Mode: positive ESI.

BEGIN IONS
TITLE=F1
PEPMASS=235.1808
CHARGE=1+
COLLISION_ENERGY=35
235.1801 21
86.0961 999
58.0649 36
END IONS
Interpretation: Likely formula C14H22N2O ([M+H]+, ion C14H23N2O+). Retention 599 s.
Peak assignments: m/z 235.1801 C14H23N2O+ (precursor) | m/z 86.0961 C5H12N+

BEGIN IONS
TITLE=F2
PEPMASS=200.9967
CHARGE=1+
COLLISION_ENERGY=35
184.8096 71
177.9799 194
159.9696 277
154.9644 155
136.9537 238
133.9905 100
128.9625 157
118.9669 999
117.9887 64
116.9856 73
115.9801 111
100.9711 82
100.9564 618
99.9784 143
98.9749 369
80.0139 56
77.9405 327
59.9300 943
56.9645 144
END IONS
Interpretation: Reads as inorganic or metal-containing ion. Retention 603 s.

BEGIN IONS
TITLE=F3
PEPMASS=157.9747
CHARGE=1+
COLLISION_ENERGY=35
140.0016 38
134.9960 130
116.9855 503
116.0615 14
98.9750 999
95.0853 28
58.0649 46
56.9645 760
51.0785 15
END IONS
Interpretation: Reads as inorganic or metal-containing ion. The spectrum may be mixed. Retention 603 s.

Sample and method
Source: Homo sapiens
Mass spectrometer: Thermo Orbitrap Fusion Lumos Tribrid
This injection: treatment: CD19 CAR T cell therapy; time: day 28 after CAR T infusion; material: bone marrow serum; clinical group: leukemia, short-term responder to CD19 CAR T therapy; method: HILIC positive; sample source: Bone marrow serum
Data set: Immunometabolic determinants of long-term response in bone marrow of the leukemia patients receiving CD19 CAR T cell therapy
